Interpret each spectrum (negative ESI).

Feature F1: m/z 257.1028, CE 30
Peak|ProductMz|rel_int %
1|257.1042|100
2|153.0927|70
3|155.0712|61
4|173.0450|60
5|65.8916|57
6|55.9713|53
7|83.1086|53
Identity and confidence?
Best ion formula, uncertain: C12H17O6-. The spectrum may be mixed. RT 0.5 min.
Peak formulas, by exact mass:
  m/z 153.0927 C9H13O2-
  m/z 155.0712 C8H11O3-
  m/z 173.0450 C7H9O5-
  m/z 257.1042 C12H17O6- precursor

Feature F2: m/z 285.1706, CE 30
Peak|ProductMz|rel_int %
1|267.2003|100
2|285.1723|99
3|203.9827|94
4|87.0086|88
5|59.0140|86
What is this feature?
Best ion formula, uncertain: C15H25O5-. This scan alone may not settle the call. The spectrum may be mixed. RT 0.5 min.

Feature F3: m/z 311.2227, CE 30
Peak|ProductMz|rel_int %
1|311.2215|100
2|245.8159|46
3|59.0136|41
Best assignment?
Best ion formula, uncertain: C18H31O4-. This scan alone may not settle the call. The spectrum may be mixed. RT 0.5 min.

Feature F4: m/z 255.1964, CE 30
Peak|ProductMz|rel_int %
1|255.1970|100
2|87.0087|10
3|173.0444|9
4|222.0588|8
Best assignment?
Best ion formula, uncertain: C15H27O3-. The spectrum may be mixed. RT 0.5 min.

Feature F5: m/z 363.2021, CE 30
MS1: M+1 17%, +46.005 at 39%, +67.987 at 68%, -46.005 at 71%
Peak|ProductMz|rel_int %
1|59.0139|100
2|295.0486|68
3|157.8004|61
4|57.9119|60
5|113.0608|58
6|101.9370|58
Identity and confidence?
Ion formula C17H31O8-; adduct and structure open. This scan alone may not settle the call. Much of the strong signal is not assigned to this ion. RT 0.5 min.

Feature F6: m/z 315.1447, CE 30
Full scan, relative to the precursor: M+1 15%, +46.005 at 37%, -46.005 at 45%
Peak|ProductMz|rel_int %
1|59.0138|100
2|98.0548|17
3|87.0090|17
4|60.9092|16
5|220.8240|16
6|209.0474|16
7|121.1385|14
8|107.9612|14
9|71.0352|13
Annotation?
Best ion formula, uncertain: C15H23O7-. This scan alone may not settle the call. RT 0.5 min.
Peak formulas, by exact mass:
  m/z 59.0138 C2H3O2-
  m/z 87.0090 C3H3O3-

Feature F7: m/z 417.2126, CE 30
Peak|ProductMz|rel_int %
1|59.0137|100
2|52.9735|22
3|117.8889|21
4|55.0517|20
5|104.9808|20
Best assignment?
Ion formula C20H33O9-; adduct and structure open. This scan alone may not settle the call. The spectrum may be mixed. RT 0.5 min.
Peak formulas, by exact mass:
  m/z 59.0137 C2H3O2-

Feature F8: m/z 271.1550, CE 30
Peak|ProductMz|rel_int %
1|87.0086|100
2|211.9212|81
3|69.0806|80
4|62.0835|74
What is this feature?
Best ion formula, uncertain: C14H23O5-. This scan alone may not settle the call. The spectrum may be mixed. RT 0.5 min.

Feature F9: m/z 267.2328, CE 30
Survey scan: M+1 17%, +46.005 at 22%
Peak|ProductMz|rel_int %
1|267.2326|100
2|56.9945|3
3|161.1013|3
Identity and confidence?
Ion formula C17H31O2-; adduct and structure open. This scan alone may not settle the call. RT 0.5 min.

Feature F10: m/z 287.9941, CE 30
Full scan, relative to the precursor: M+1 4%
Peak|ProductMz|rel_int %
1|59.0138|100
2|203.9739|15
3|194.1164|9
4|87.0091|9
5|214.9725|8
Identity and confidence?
Candidate ion formulas, none certain: C6H11NO8PS- (74% of fragment height). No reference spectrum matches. RT 0.5 min.

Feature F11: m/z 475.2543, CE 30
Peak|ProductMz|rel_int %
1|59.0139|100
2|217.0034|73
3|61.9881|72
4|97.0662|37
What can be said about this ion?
Best ion formula, uncertain: C23H39O10-. Another ion of the same compound would help confirm this. The spectrum may be mixed. RT 0.5 min.

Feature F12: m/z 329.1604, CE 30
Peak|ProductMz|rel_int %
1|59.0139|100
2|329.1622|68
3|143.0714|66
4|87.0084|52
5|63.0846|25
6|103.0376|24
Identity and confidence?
Best ion formula, uncertain: C16H25O7-. The spectrum may be mixed. RT 0.5 min.
Peak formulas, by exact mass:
  m/z 59.0139 C2H3O2-
  m/z 87.0084 C3H3O3-
  m/z 143.0714 C7H11O3-
  m/z 329.1622 C16H25O7- precursor

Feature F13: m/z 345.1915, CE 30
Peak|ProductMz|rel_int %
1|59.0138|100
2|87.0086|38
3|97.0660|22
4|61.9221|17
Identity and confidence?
Best ion formula, uncertain: C17H29O7-. The spectrum may be mixed. RT 0.5 min.
Peak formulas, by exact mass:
  m/z 59.0138 C2H3O2-
  m/z 87.0086 C3H3O3-
  m/z 97.0660 C6H9O-

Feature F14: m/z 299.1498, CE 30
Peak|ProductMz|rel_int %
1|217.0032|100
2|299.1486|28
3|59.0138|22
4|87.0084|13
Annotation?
Best ion formula, uncertain: C15H23O6-. Another ion of the same compound would help confirm this. The spectrum may be mixed. RT 0.6 min.

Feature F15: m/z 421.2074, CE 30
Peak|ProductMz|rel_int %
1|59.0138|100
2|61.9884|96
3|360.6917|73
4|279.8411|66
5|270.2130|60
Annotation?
Best ion formula, uncertain: C19H33O10-. Another ion of the same compound would help confirm this. Much of the strong signal is not assigned to this ion. The spectrum may be mixed. RT 0.6 min.

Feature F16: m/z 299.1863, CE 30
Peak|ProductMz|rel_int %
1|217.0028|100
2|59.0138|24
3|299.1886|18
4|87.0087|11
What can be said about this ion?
Best ion formula, uncertain: C16H27O5-. This scan alone may not settle the call. Much of the strong signal is not assigned to this ion. The spectrum may be mixed. RT 0.5 min.

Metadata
Species: Caenorhabditis elegans
Acquired on: Thermo Orbitrap ID-X Tribrid
Sample: genotype: wild type; time: day 1 adult; method: negative mode lipidomics, C18; material: whole worms (day 1 adults); medium: NGM plates with OP50, 51 mM NaCl; chromatography: Reversed phase; Thermo Accucore Vanquish C18+ UHPLC (100 x 2.1mm, 1.5um)
Study: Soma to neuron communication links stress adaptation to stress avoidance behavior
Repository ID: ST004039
